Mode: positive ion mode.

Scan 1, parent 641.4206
81.070 6 C6H9+
95.086 19 C7H11+
97.065 30 C6H9O+
105.070 5 C8H9+
109.102 10 C8H13+
113.096 66 C7H13O+
119.086 7 C9H11+
131.086 5 C10H11+
133.101 7 C10H13+
155.107 100 C9H15O2+
Assignment: Tentative composition C42H57O5+. Confidence 0.68. Elutes at 14.8 min.
Possible structures for C42H56O5 [M+H]+ (probability): 0.57 Crassostreaxanthin A acetate, CC(=O)CC1CC(C)C(C)(CC(=O)C(C)=CC=CC(C)=CC=CC=C(C)C=CC=C(C)C#CC2=C(C)CC(OC(C)=O)CC2(C)C)O1; 0.43 other

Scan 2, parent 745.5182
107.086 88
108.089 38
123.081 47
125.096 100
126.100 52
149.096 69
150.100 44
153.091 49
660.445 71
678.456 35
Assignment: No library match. Formula: undetermined. Low-mass fragments fit 149.096 C10H13O+, 125.096 C8H13O+, 123.081 C8H11O+, 107.086 C8H11+. Elutes at 15.4 min.

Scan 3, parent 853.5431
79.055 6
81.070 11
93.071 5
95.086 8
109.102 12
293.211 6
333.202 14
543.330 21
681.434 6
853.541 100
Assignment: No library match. Formula: undetermined. Low-mass fragments fit 109.102 C8H13+, 95.086 C7H11+, 93.071 C7H9+, 81.070 C6H9+. Elutes at 14.4 min.

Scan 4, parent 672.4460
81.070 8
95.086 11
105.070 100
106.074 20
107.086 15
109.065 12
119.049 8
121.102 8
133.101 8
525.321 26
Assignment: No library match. Candidate ion formulas, none certain: C39H62NO8+ (score 0.66, explains 90%). The first would be C39H61NO8 as [M+H]+. Under C39H62NO8+: assigned ions: 525.321 C32H45O6+, 133.101 C10H13+, 121.102 C9H13+, 119.049 C8H7O+, 109.065 C7H9O+, 107.086 C8H11+, 105.070 C8H9+, 95.086 C7H11+, 81.070 C6H9+. Elutes at 14.4 min.

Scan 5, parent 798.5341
93.071 16 C7H9+
107.086 100 C8H11+
123.081 23 C8H11O+
125.096 97 C8H13O+
135.080 23 C9H11O+
149.096 47 C10H13O+
153.091 42 C9H13O2+
167.107 26 C10H15O2+
185.117 78 C10H17O3+
671.452 18 C40H63O8+
Assignment: [M+NH4]+ of C43H72O12; a weak lead is COC(=O)C(C)C1OC(CC2CC(OC)C(C)C3(O2)OC(C)(C2CCC(C)(C4OC(C5OC(O)(COC(C)=O)C(C)CC5C)CC4C)O2)CC3C)CCC1C or something close to it. Confidence 0.52. Elutes at 15.2 min.
Possible structures for C43H72O12 [M+NH4]+ (probability): 0.27 COC(=O)C(C)C1OC(CC2CC(OC)C(C)C3(O2)OC(C)(C2CCC(C)(C4OC(C5OC(O)(COC(C)=O)C(C)CC5C)CC4C)O2)CC3C)CCC1C; 0.03 COC1CC(CC2CCC(C)C(C(C)C(=O)O)O2)OC2(OC(C)(C3CCC(C)(C4OC(C5OC(COC(C)=O)(OC)C(C)CC5C)CC4C)O3)CC2C)C1C (in silico); 0.70 other

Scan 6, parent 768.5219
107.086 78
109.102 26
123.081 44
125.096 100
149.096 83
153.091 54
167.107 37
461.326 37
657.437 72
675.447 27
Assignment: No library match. Formula: undetermined. Low-mass fragments fit 149.096 C10H13O+, 125.096 C8H13O+, 123.081 C8H11O+, 109.102 C8H13+, 107.086 C8H11+. Elutes at 15.4 min.

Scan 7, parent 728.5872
71.086 35 C5H11+
73.065 10 C4H9O+
85.102 33 C6H13+
87.045 7 C4H7O2+
89.060 100
117.091 8 C6H13O2+
131.107 19 C7H15O2+
177.113 7
257.247 36 C16H33O2+
301.274 8 C18H37O3+
Assignment: [M+NH4]+ of C38H78O11; a weak lead is CCCCCCCCCCCCOCC(C)OCC(C)OCC(C)OCC(C)OCC(C)OCC(C)OCCOCCOCCOCCO or something close to it. Likely class: Organooxygen compounds. Confidence 0.51. Elutes at 14.9 min.

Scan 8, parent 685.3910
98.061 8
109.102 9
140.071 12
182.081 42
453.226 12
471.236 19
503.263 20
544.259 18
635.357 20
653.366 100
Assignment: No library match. Formula: undetermined. Neutral losses: CH4O to 653.366. Low-mass fragments fit 140.071 C7H10NO2+, 109.102 C8H13+, 98.061 C5H8NO+. Elutes at 14.4 min.

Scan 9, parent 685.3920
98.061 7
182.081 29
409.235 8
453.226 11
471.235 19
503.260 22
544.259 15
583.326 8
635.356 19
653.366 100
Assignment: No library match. Formula: undetermined. Neutral losses: CH4O to 653.366. Low-mass fragments fit 98.061 C5H8NO+. Elutes at 14.6 min.

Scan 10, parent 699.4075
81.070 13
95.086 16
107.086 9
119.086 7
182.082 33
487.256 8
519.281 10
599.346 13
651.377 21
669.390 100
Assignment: Tentative composition C38H60NaO10+. A better scan would help confirm this. Elutes at 14.5 min.

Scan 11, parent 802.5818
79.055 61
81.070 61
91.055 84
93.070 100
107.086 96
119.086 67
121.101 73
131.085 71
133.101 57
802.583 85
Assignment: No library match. Formula: undetermined. Low-mass fragments fit 133.101 C10H13+, 131.085 C10H11+, 121.101 C9H13+, 119.086 C9H11+, 107.086 C8H11+, 93.070 C7H9+, 91.055 C7H7+, 81.070 C6H9+, 79.055 C6H7+. Elutes at 14.9 min.

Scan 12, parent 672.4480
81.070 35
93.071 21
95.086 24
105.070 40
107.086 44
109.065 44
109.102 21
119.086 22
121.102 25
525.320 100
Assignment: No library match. Candidate ion formulas, none certain: C39H62NO8+ (score 0.48, explains 96%). Low-mass fragments fit 121.102 C9H13+, 119.086 C9H11+, 109.102 C8H13+, 109.065 C7H9O+, 107.086 C8H11+, 105.070 C8H9+, 95.086 C7H11+, 93.071 C7H9+, 81.070 C6H9+. Elutes at 14.5 min.

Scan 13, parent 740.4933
107.086 42 C8H11+
111.081 40 C7H11O+
123.081 43 C8H11O+
125.096 37 C8H13O+
139.075 76 C8H11O2+
153.091 73 C9H13O2+
165.091 43 C10H13O2+
263.164 100 C16H23O3+
655.420 49 C39H59O8+ loss of CH11NO3
673.431 36 C39H61O9+ loss of CH9NO2
Assignment: Ion C40H70NO11+, likely [M+NH4]+ of C40H66O11; structure open. Confidence 0.89. Elutes at 15.3 min.

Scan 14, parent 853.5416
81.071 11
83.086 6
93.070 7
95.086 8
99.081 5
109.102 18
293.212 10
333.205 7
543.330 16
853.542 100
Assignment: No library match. Formula: undetermined. Low-mass fragments fit 109.102 C8H13+, 99.081 C6H11O+, 95.086 C7H11+, 93.070 C7H9+, 83.086 C6H11+, 81.071 C6H9+. Elutes at 14.4 min.

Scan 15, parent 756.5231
107.086 85 C8H11+
123.081 36 C8H11O+
125.096 100 C8H13O+
149.096 77 C10H13O+
153.091 40 C9H13O2+
167.107 36 C10H15O2+
461.326 29 C28H45O5+
657.437 64 C39H61O8+ loss of C2H13NO3
675.446 25
756.512 26
Assignment: [M+NH4]+ of C41H70O11; a weak lead is COCC1(O)OC(C2CC(C)C(C3(C)CCC(C4(C)CC(C)C5(OC(CC6CCC(C)C(C(C)C(=O)O)O6)CC(OC)C5C)O4)O3)O2)C(C)CC1C or something close to it. Confidence 0.52. Elutes at 15.3 min.

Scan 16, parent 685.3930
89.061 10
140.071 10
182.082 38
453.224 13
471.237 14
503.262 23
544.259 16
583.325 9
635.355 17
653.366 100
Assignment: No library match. Formula: undetermined. Low-mass fragments fit 140.071 C7H10NO2+. Elutes at 14.4 min.

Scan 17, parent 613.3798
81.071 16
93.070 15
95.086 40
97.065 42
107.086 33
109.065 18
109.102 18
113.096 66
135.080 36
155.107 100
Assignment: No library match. Candidate ion formulas, none certain: C29H57O13+ (score 0.64, explains 93%). The first would be C29H56O13 as [M+H]+. Under C29H57O13+: fragments: 155.107 C9H15O2+, 135.080 C9H11O+, 113.096 C7H13O+, 109.102 C8H13+, 109.065 C7H9O+, 107.086 C8H11+, 97.065 C6H9O+, 95.086 C7H11+, 93.070 C7H9+, 81.071 C6H9+. Elutes at 14.6 min.

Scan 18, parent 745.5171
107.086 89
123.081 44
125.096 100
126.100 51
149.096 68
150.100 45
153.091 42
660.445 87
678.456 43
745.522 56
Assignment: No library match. Formula: undetermined. Low-mass fragments fit 149.096 C10H13O+, 125.096 C8H13O+, 123.081 C8H11O+, 107.086 C8H11+. Elutes at 15.4 min.

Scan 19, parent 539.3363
81.070 43 C6H9+
95.086 40 C7H11+
105.070 25 C8H9+
107.086 40 C8H11+
109.065 35 C7H9O+
109.102 27 C8H13+
119.086 33 C9H11+
133.101 24 C10H13+
284.266 53
539.333 100 C31H48NaO6+ (precursor)
Assignment: Ion C31H48NaO6+, likely [M+Na]+ of C31H48O6; structure open. Confidence 0.77. Elutes at 14.4 min.

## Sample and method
Listed for the study as a whole: Fungi, Bacteria, Eukaryota
Preparation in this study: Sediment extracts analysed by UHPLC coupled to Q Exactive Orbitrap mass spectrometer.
Method: UHPLC Q Exactive Orbitrap
Material: ocean sediment
Data set: Ocean Sediments
